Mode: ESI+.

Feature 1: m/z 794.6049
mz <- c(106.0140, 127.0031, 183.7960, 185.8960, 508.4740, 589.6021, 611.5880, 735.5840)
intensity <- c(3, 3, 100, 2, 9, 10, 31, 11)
Tentative composition C46H85NO7P+. This ion alone may not settle the call. Some main peaks are unassigned, so the spectrum may be mixed. tR 25.8 min.

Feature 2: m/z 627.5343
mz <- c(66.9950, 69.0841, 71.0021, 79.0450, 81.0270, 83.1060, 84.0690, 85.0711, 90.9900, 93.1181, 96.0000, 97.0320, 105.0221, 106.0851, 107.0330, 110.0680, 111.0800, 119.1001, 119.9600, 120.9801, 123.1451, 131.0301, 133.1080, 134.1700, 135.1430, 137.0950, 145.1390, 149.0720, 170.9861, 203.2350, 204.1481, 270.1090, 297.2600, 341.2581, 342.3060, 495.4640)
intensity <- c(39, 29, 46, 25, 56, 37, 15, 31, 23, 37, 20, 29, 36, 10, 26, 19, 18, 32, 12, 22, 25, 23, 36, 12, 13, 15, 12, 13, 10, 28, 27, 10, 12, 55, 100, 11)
Tentative composition C41H71O4+. This scan alone may not settle the call. Some main peaks are unassigned, so the spectrum may be mixed. tR 25.8 min.

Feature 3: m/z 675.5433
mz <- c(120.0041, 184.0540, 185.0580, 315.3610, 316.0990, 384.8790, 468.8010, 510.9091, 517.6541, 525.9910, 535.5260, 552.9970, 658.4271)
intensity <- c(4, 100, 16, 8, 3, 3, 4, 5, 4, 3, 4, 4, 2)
Composition C37H76N2O6P+; not identified further. This scan alone may not settle the call. Some main peaks are unassigned, so the spectrum may be mixed. tR 25.8 min.

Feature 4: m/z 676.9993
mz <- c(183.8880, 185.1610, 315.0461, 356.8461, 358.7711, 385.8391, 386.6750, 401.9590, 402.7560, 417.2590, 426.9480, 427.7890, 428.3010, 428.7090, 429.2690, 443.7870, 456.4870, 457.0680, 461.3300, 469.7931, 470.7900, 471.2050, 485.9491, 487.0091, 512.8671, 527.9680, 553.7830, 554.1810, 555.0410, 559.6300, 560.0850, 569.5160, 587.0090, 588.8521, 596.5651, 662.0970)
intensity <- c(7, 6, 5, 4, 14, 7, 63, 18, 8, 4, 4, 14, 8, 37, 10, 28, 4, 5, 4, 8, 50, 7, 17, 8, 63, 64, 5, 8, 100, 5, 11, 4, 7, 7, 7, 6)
Reads as inorganic or metal-containing ion. (p = 0.65). tR 25.8 min.

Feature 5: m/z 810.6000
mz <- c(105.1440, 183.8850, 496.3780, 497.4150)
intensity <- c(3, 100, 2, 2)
Tentative composition C46H85NO8P+. Some main peaks are unassigned, so the spectrum may be mixed. tR 25.8 min.

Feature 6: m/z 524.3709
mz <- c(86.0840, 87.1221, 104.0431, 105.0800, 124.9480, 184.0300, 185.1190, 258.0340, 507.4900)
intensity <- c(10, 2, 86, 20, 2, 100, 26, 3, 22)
Tentative composition C26H55NO7P+. This scan alone may not settle the call. Some main peaks are unassigned, so the spectrum may be mixed. tR 25.8 min.

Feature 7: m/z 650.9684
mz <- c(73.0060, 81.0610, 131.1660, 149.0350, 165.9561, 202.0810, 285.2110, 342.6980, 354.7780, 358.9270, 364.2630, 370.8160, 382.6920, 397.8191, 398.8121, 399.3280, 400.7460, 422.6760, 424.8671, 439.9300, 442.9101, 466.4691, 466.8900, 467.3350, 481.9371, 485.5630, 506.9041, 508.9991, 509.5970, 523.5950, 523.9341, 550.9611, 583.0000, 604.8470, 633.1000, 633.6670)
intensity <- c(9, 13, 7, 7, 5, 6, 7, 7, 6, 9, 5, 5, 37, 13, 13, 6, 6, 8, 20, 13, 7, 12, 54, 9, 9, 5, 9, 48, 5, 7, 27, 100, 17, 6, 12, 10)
Reads as inorganic or metal-containing ion. (p = 0.65). tR 25.8 min.

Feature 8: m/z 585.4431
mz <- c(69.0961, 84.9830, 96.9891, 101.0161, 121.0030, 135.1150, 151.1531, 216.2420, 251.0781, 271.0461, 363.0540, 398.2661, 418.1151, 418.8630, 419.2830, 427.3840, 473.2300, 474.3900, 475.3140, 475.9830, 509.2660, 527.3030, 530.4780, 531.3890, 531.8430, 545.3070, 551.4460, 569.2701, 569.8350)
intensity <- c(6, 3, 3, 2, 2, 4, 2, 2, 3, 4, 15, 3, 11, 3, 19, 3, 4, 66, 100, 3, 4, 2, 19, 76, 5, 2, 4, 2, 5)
Tentative composition C37H62O3P+. This scan alone may not settle the call. Some main peaks are unassigned, so the spectrum may be mixed. tR 25.8 min.

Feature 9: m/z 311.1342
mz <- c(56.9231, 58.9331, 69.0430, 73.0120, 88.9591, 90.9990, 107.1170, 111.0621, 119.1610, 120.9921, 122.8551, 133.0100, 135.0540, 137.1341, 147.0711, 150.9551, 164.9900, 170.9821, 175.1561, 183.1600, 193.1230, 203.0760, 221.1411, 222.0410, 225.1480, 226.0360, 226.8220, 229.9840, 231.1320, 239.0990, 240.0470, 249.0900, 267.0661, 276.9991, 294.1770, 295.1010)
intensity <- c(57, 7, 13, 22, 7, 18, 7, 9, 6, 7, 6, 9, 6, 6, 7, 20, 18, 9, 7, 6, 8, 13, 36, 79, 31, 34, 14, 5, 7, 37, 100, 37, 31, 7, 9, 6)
Reads as siloxane background ion. This scan alone may not settle the call. (p = 0.93). tR 25.8 min.

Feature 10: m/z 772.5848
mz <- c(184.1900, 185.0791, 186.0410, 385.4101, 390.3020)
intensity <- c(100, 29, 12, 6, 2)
Tentative composition C43H83NO8P+. Some main peaks are unassigned, so the spectrum may be mixed. tR 25.8 min.

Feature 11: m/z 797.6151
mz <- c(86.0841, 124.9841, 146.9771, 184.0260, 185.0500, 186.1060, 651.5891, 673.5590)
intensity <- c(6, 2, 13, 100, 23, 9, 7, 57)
Tentative composition C45H86N2O7P+. tR 25.8 min.

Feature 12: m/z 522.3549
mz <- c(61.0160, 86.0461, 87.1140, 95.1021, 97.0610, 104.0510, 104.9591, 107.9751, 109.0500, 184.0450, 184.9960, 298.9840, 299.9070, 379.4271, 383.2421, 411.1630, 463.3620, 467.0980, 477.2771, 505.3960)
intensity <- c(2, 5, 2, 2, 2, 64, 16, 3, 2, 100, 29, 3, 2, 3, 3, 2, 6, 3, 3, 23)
Tentative composition C26H53NO7P+. tR 25.8 min.

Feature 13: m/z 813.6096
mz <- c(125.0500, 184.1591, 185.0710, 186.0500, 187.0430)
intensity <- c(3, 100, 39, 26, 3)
Tentative composition C45H86N2O8P+. This ion alone may not settle the call. Some main peaks are unassigned, so the spectrum may be mixed. tR 25.8 min.

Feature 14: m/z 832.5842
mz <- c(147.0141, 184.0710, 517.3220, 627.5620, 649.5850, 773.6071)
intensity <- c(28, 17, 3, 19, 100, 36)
Composition C46H84NNaO8P+; not identified further. This scan alone may not settle the call. tR 25.8 min.

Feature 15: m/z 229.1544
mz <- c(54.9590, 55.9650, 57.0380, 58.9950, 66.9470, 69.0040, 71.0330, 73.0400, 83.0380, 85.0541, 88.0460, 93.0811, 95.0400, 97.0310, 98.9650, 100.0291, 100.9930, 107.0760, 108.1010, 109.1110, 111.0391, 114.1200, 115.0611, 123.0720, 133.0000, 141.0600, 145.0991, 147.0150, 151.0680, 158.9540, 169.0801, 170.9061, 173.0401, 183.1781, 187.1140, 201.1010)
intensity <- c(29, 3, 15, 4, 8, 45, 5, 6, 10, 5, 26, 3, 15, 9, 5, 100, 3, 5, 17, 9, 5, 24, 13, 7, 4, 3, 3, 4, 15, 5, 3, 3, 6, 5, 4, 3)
Tentative composition C11H21N2O3+. This scan alone may not settle the call. Some main peaks are unassigned, so the spectrum may be mixed. tR 25.8 min.

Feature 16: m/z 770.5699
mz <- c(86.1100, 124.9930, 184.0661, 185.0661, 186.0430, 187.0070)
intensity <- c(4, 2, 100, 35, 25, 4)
Tentative composition C43H81NO8P+. tR 25.8 min.

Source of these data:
Organism or sample type: Homo sapiens
MS platform: Orbitrap Eclipse
Preparation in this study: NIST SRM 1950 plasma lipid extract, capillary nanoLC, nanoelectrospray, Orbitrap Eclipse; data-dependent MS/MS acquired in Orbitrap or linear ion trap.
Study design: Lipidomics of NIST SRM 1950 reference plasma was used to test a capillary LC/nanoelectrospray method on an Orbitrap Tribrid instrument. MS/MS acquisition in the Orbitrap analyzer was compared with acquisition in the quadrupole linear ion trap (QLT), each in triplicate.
Sample: method: MS/MS in quadrupole linear ion trap; material: plasma (NIST SRM 1950 reference material)
Title: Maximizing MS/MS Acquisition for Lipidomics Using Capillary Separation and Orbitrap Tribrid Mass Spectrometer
Tags: lipidomics, nanoLC, tribrid instrument
MassIVE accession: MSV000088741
